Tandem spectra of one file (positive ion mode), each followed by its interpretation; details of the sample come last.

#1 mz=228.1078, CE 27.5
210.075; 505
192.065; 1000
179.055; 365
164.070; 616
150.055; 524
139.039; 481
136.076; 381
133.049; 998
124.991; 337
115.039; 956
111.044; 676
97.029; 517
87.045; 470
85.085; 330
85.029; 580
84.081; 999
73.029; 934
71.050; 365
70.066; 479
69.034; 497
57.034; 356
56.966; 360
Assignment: Ion formula C7H18NO7+; adduct and structure open.
Peak assignments: 57.034: C3H5O+; 69.034: C4H5O+; 71.050: C4H7O+; 73.029: C3H5O2+; 85.029: C4H5O2+; 87.045: C4H7O2+; 97.029: C5H5O2+; 111.044: C6H7O2+; 115.039: C5H7O3+; 133.049: C5H9O4+; 139.039: C7H7O3+; 179.055: C6H11O6+

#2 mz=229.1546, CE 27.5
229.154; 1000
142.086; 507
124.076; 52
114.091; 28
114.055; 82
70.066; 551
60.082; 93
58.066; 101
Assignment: [M]+ of C11H21N2O3; best candidate, uncertain: Tmap, CC(C(=O)N1CCCC1C(=O)[O-])[N+](C)(C)C. Class: Carboxylic acids and derivatives.
Peak assignments: 58.066: C3H8N+; 60.082: C3H10N+; 70.066: C4H8N+; 114.055: C5H8NO2+; 114.091: C6H12NO+; 124.076: C7H10NO+; 142.086: C7H12NO2+; 229.154: C11H21N2O3+ (precursor)
Structure candidates for C11H20N2O3 [M]+, most likely first: Tmap, CC(C(=O)N1CCCC1C(=O)[O-])[N+](C)(C)C (0.70); none of these (0.30)

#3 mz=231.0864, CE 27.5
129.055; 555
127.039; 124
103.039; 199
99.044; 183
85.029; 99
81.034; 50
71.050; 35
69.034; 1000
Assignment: C10H15O6+; most likely C10H14O6 as [M+H]+. No structure assigned.
Peak assignments: 69.034: C4H5O+; 81.034: C5H5O+; 85.029: C4H5O2+; 99.044: C5H7O2+; 103.039: C4H7O3+; 127.039: C6H7O3+; 129.055: C6H9O3+

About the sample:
Species named by the depositors: Alsophila spinulosa
Acquired on: Q Exactive
Study: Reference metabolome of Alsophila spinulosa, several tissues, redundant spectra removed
